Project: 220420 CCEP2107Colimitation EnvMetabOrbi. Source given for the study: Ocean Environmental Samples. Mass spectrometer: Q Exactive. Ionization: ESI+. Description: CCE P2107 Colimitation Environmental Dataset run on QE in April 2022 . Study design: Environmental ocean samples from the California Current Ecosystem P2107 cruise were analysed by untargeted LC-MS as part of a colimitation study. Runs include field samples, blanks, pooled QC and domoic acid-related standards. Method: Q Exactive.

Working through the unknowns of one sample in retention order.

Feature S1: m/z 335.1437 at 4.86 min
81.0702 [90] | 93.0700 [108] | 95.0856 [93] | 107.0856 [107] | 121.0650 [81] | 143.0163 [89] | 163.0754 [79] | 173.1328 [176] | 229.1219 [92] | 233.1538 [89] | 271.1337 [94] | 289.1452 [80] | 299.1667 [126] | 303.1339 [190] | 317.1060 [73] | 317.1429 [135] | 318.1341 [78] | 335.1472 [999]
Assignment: Best ion formula, uncertain: C16H24NaO6+. Estimated probability 0.60.
Peak assignments: 81.0702 = C6H9+; 93.0700 = C7H9+; 95.0856 = C7H11+; 107.0856 = C8H11+; 121.0650 = C8H9O+; 163.0754 = C10H11O2+; 173.1328 = C13H17+; 229.1219 = C15H17O2+; 233.1538 = C15H21O2+; 335.1472 = C16H24NaO6+ precursor

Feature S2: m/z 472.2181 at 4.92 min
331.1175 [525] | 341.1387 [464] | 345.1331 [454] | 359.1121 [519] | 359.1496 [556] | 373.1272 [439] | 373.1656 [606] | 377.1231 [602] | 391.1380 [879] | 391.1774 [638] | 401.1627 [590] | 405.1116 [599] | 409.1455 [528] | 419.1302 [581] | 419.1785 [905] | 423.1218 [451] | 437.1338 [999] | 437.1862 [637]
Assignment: The ion is C22H34NO10+.

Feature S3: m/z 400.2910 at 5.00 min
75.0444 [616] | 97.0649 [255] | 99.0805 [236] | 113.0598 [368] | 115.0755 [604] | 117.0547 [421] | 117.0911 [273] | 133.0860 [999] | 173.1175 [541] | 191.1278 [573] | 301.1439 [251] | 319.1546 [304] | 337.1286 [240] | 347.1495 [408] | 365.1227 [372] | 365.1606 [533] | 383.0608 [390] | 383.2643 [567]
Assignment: Tentatively CC(O)COC(C)COCC(COCC(C)OC(C)CO)OCC(C)O or a related isomer (C18H38O8, [M+NH4]+). Some main peaks are unassigned, so the spectrum may be mixed.

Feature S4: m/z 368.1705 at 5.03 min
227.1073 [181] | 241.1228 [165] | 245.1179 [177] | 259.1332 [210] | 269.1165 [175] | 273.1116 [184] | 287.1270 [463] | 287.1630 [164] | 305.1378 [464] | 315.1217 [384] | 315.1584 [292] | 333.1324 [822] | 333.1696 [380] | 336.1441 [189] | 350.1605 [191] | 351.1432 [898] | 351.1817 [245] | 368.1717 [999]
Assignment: The ion is C18H26NO7+.

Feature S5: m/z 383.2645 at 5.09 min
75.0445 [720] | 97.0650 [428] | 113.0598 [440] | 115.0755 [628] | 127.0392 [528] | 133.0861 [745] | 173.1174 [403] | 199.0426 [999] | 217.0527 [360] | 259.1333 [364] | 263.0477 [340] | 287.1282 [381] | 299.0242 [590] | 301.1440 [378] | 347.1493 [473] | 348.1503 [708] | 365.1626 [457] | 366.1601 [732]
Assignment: Best ion formula, uncertain: C18H39O8+. Some main peaks are unassigned, so the spectrum may be mixed.

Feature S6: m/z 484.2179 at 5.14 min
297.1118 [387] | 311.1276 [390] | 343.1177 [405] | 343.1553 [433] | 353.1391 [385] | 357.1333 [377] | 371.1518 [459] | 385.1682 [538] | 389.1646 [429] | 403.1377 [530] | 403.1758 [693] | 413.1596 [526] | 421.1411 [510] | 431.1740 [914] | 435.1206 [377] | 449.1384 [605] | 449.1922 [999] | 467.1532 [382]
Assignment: C23H34NO10+; most likely C23H30O10 as [M+NH4]+. No structure assigned.

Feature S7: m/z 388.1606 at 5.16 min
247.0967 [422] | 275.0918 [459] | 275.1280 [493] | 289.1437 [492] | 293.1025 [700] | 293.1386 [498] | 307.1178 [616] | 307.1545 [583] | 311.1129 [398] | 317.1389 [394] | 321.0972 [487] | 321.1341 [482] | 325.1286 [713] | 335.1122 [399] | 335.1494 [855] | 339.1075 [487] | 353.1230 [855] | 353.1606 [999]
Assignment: C17H26NO9+; most likely C17H22O9 as [M+NH4]+. No structure assigned. Class: Prenol lipids. Estimated probability 0.98.
Peak assignments: 247.0967 = C14H15O4+; 275.0918 = C15H15O5+; 275.1280 = C16H19O4+; 293.1025 = C15H17O6+ (C2H9NO3 lost); 293.1386 = C16H21O5+ (CH5NO4 lost); 307.1178 = C16H19O6+ (CH7NO3 lost); 311.1129 = C15H19O7+ (C2H7NO2 lost); 321.0972 = C16H17O7+ (CH9NO2 lost); 325.1286 = C16H21O7+ (CH5NO2 lost); 335.1122 = C17H19O7+ (2 H2O + NH3 lost); 339.1075 = C16H19O8+ (CH7NO lost); 353.1230 = C17H21O8+ (H2O + NH3 lost)

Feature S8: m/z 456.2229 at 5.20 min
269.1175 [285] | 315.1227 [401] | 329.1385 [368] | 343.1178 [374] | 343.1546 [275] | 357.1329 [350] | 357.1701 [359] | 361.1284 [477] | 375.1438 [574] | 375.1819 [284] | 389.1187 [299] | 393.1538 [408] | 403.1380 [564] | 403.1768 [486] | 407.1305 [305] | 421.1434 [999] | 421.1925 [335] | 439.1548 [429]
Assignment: C22H34NO9+; most likely C22H30O9 as [M+NH4]+. No structure assigned. Estimated probability 0.96.
Peak assignments: 329.1385 = C19H21O5+; 343.1178 = C19H19O6+; 343.1546 = C20H23O5+; 357.1329 = C20H21O6+ (C2H13NO3 lost); 357.1701 = C21H25O5+ (CH9NO4 lost); 361.1284 = C19H21O7+ (C3H13NO2 lost); 375.1438 = C20H23O7+ (C2H11NO2 lost); 375.1819 = C21H27O6+ (CH7NO3 lost); 393.1538 = C20H25O8+ (C2H9NO lost); 403.1768 = C22H27O7+ (2 H2O + NH3 lost)

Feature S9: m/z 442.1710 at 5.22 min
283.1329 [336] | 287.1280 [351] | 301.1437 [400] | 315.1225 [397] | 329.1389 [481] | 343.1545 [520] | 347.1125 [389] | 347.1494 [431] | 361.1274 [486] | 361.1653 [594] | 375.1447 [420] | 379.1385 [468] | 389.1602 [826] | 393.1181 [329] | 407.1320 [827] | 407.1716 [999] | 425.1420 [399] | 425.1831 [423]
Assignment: C20H28NO10+; most likely C20H24O10 as [M+NH4]+. No structure assigned. Estimated probability 0.95.
Peak assignments: 283.1329 = C18H19O3+; 287.1280 = C17H19O4+; 301.1437 = C18H21O4+; 315.1225 = C18H19O5+; 329.1389 = C19H21O5+; 347.1125 = C18H19O7+ (C2H9NO3 lost); 347.1494 = C19H23O6+ (CH5NO4 lost); 379.1385 = C19H23O8+ (CH5NO2 lost); 393.1181 = C19H21O9+ (CH7NO lost)

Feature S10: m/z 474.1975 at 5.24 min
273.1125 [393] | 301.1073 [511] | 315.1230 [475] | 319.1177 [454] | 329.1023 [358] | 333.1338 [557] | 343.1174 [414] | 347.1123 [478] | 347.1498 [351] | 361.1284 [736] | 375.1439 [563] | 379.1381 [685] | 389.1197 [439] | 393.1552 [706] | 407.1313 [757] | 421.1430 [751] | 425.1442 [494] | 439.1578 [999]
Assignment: The ion is C21H32NO11+. Estimated probability 0.97.
Peak assignments: 315.1230 = C18H19O5+; 329.1023 = C18H17O6+; 333.1338 = C18H21O6+; 343.1174 = C19H19O6+; 347.1123 = C18H19O7+; 347.1498 = C19H23O6+; 361.1284 = C19H21O7+; 375.1439 = C20H23O7+ (CH9NO4 lost); 379.1381 = C19H23O8+ (C2H9NO3 lost); 393.1552 = C20H25O8+ (CH7NO3 lost); 425.1442 = C20H25O10+ (CH7NO lost)

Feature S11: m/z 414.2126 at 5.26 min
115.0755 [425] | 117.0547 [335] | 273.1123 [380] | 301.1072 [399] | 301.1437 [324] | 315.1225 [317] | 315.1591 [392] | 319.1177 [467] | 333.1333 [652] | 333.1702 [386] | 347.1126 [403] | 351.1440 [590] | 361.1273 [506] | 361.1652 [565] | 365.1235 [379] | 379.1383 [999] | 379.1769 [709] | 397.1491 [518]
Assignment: C20H32NO8+; most likely C20H28O8 as [M+NH4]+. No structure assigned. Estimated probability 0.96.
Peak assignments: 115.0755 = C6H11O2+; 117.0547 = C5H9O3+; 301.1072 = C17H17O5+; 301.1437 = C18H21O4+; 315.1225 = C18H19O5+ (C2H13NO3 lost); 315.1591 = C19H23O4+ (CH9NO4 lost); 319.1177 = C17H19O6+ (C3H13NO2 lost); 333.1333 = C18H21O6+ (C2H11NO2 lost); 333.1702 = C19H25O5+ (CH7NO3 lost); 351.1440 = C18H23O7+ (C2H9NO lost); 361.1652 = C20H25O6+ (2 H2O + NH3 lost)

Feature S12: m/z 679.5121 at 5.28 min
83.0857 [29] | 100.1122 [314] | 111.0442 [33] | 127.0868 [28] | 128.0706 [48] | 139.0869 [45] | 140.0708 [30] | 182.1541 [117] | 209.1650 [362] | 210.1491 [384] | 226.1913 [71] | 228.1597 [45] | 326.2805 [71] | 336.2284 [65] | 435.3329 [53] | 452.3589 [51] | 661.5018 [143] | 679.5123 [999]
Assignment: Tentatively O=C1CCCCC(=O)NCCCCCCNC(=O)CCCCC(=O)NCCCCCCNC(=O)CCCCC(=O)NCCCCCCN1 or a related isomer (C36H66N6O6, [M+H]+). Class: Lactams. Estimated probability 0.51.
Possible structures for C36H66N6O6 [M+H]+ (probability): O=C1CCCCC(=O)NCCCCCCNC(=O)CCCCC(=O)NCCCCCCNC(=O)CCCCC(=O)NCCCCCCN1, p=35%; other, p=65%
Peak assignments: 83.0857 = C6H11+; 100.1122 = C6H14N+; 111.0442 = C6H7O2+; 127.0868 = C6H11N2O+; 128.0706 = C6H10NO2+; 139.0869 = C7H11N2O+; 140.0708 = C7H10NO2+; 182.1541 = C11H20NO+; 209.1650 = C12H21N2O+; 210.1491 = C12H20NO2+; 226.1913 = C12H24N3O+; 228.1597 = C12H22NO3+; 326.2805 = C18H36N3O2+; 336.2284 = C18H30N3O3+; 435.3329 = C24H43N4O3+; 452.3589 = C24H46N5O3+; 661.5018 = C36H65N6O5+ (H2O lost); 679.5123 = C36H67N6O6+ precursor

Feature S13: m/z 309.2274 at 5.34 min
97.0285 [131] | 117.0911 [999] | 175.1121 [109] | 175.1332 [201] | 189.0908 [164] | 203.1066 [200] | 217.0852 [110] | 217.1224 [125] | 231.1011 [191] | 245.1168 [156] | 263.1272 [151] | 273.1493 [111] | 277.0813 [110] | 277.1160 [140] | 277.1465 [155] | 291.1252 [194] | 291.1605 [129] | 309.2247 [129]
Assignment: Tentatively PPG (5), CC(O)COC(C)COC(C)COC(C)COC(C)CO or a related isomer (C15H32O6, [M+H]+). Some main peaks are unassigned, so the spectrum may be mixed.

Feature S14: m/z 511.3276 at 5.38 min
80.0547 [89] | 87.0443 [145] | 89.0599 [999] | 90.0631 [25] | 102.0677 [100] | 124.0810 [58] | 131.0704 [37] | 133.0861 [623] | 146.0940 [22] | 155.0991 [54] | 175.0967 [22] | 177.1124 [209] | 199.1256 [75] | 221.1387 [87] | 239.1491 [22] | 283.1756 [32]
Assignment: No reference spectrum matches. Formula candidates: C28H47O8+ (score 0.22, explains 75%). Small ions: 133.0861 C6H13O3+, 89.0599 C4H9O2+, 87.0443 C4H7O2+. Often a marker: 133.0861 (polyethylene glycol unit), 89.0599 (polyethylene glycol unit); isomers are possible.

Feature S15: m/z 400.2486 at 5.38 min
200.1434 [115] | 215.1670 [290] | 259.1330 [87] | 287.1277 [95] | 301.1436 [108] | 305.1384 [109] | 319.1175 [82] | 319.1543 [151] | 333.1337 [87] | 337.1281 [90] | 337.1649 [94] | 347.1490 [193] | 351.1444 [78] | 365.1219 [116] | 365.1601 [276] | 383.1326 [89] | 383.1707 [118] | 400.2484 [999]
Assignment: Best ion formula, uncertain: C24H34NO4+.

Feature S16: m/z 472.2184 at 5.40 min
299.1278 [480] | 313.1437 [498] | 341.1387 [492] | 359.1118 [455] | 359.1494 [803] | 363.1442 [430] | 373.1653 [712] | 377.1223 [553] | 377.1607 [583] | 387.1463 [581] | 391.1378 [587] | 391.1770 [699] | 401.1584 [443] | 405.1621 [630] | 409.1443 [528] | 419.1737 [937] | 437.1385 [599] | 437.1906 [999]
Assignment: C22H34NO10+; most likely C22H30O10 as [M+NH4]+. No structure assigned.

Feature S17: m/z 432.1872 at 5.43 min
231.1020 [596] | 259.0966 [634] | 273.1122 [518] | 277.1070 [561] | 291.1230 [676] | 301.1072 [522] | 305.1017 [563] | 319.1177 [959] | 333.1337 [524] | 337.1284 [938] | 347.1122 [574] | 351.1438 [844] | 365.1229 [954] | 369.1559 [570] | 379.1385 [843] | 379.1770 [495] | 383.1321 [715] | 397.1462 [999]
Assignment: C19H30NO10+; most likely C19H26O10 as [M+NH4]+. No structure assigned. Estimated probability 0.93.
Peak assignments: 231.1020 = C14H15O3+; 273.1122 = C16H17O4+; 291.1230 = C16H19O5+; 301.1072 = C17H17O5+; 305.1017 = C16H17O6+; 319.1177 = C17H19O6+; 333.1337 = C18H21O6+ (CH9NO4 lost); 337.1284 = C17H21O7+ (C2H9NO3 lost); 347.1122 = C18H19O7+ (CH11NO3 lost); 351.1438 = C18H23O7+ (CH7NO3 lost); 365.1229 = C18H21O8+ (CH9NO2 lost); 369.1559 = C18H25O8+ (CH5NO2 lost); 379.1385 = C19H23O8+ (2 H2O + NH3 lost)

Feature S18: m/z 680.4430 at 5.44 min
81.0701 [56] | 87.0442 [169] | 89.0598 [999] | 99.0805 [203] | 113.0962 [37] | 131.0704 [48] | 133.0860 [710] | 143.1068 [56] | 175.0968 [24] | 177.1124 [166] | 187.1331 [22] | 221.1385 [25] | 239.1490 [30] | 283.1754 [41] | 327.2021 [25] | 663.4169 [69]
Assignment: C30H66NO15+; most likely C30H62O15 as [M+NH4]+. No structure assigned. Class: Organooxygen compounds. Estimated probability 0.86.
Possible structures for C30H62O15 [M+NH4]+ (probability): CCOCCOCCOCCOCCOCCOCCOCCOCCOCCOCCOCCOCCOCCOCCO, p=43%; OCCOCCOCCOCCOCCOCCOCCCCOCCOCCOCCOCCOCCOCCOCCO, p=17%; other, p=40%
Peak assignments: 81.0701 = C6H9+; 87.0442 = C4H7O2+; 89.0598 = C4H9O2+; 99.0805 = C6H11O+; 131.0704 = C6H11O3+; 133.0860 = C6H13O3+; 143.1068 = C8H15O2+; 177.1124 = C8H17O4+; 283.1754 = C12H27O7+; 663.4169 = C30H63O15+ (NH3 lost)

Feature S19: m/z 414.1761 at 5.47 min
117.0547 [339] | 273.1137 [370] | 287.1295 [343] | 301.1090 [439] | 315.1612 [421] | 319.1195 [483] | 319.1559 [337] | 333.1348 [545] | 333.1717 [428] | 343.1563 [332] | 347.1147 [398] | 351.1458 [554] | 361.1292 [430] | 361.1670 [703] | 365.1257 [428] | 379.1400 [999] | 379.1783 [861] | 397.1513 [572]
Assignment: The ion is C19H28NO9+.

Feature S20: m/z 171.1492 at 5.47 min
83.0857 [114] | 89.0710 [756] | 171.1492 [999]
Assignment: C9H19N2O+; most likely C9H18N2O as [M+H]+. No structure assigned. Estimated probability 0.93.
Possible structures for C9H18N2O [M+H]+ (probability): 2-amino-N-cyclohexylpropanamide, CC(N)C(=O)NC1CCCCC1, p=8%; 2-(methylamino)-N-(1-methylcyclopentyl)acetamide, CNCC(=O)NC1(C)CCCC1, p=4%; 1-Cyclohexyl-3-ethylurea, CCNC(=O)NC1CCCCC1, p=4%; other, p=84%
Peak assignments: 83.0857 = C6H11+ (C3H8N2O lost); 89.0710 = C3H9N2O+ (C6H10 lost); 171.1492 = C9H19N2O+ precursor

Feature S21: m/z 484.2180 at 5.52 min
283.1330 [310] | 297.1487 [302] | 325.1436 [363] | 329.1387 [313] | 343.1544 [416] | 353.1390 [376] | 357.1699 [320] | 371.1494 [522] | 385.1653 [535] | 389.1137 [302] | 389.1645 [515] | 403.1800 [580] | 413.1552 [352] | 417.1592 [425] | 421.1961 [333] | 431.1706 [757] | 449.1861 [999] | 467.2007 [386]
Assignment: The ion is C23H34NO10+. Estimated probability 0.99.
Peak assignments: 325.1436 = C20H21O4+; 343.1544 = C20H23O5+; 353.1390 = C21H21O5+; 357.1699 = C21H25O5+; 371.1494 = C21H23O6+; 385.1653 = C22H25O6+ (CH9NO4 lost); 421.1961 = C18H31NO10+•; 431.1706 = C23H27O8+ (2 H2O + NH3 lost)

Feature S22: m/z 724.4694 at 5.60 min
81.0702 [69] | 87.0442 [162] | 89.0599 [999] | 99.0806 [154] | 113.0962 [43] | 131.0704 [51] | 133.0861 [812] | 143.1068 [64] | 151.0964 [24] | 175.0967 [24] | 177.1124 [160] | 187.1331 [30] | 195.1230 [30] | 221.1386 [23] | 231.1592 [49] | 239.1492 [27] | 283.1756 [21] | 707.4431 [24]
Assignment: Best ion formula, uncertain: C32H70NO16+. Estimated probability 0.59.
Possible structures for C32H66O16 [M+NH4]+ (probability): OCCOCCOCCOCCOCCOCCOCCOCCCCOCCOCCOCCOCCOCCOCCOCCO (in silico), p=11%; CCOCCOCCOCCOCCOCCOCCOCCOCCOCCOCCOCCOCCOCCOCCOCCO, p=4%; other, p=85%
Peak assignments: 81.0702 = C6H9+; 87.0442 = C4H7O2+; 89.0599 = C4H9O2+; 99.0806 = C6H11O+; 113.0962 = C7H13O+; 131.0704 = C6H11O3+; 133.0861 = C6H13O3+; 143.1068 = C8H15O2+; 177.1124 = C8H17O4+; 231.1592 = C12H23O4+

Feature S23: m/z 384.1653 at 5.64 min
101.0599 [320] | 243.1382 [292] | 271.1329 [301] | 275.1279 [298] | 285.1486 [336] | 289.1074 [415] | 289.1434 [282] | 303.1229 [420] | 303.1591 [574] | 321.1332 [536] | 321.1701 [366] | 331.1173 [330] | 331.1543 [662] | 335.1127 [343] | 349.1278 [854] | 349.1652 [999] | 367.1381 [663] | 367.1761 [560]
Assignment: C18H26NO8+; most likely C18H22O8 as [M+NH4]+. No structure assigned. Estimated probability 0.99.
Peak assignments: 101.0599 = C5H9O2+; 243.1382 = C16H19O2+; 271.1329 = C17H19O3+; 275.1279 = C16H19O4+; 289.1074 = C16H17O5+ (C2H9NO3 lost); 289.1434 = C17H21O4+ (CH5NO4 lost); 303.1229 = C17H19O5+ (CH7NO3 lost); 321.1332 = C17H21O6+ (CH5NO2 lost); 331.1173 = C18H19O6+ (2 H2O + NH3 lost); 335.1127 = C17H19O7+ (CH7NO lost); 349.1278 = C18H21O7+ (H2O + NH3 lost); 367.1381 = C18H23O8+ (NH3 lost)

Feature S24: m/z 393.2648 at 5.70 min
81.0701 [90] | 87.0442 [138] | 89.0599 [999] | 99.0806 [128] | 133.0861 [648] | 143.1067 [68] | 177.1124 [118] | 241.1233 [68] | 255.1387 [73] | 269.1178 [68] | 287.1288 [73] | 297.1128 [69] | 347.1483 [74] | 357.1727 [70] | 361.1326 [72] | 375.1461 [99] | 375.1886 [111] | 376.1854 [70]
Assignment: Best ion formula, uncertain: C23H37O5+. Estimated probability 0.70.
Peak assignments: 81.0701 = C6H9+; 87.0442 = C4H7O2+; 99.0806 = C6H11O+; 143.1067 = C8H15O2+

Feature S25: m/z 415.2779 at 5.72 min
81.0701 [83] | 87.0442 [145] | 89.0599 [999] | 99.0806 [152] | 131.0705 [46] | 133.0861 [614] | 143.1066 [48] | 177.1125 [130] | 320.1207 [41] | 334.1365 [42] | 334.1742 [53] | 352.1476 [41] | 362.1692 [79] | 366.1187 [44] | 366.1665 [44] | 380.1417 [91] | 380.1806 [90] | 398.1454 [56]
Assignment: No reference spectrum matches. No confident formula. Small ions: 133.0861 C6H13O3+, 99.0806 C6H11O+, 89.0599 C4H9O2+, 87.0442 C4H7O2+, 81.0701 C6H9+. Often a marker: 133.0861 (polyethylene glycol unit), 89.0599 (polyethylene glycol unit); isomers are possible.
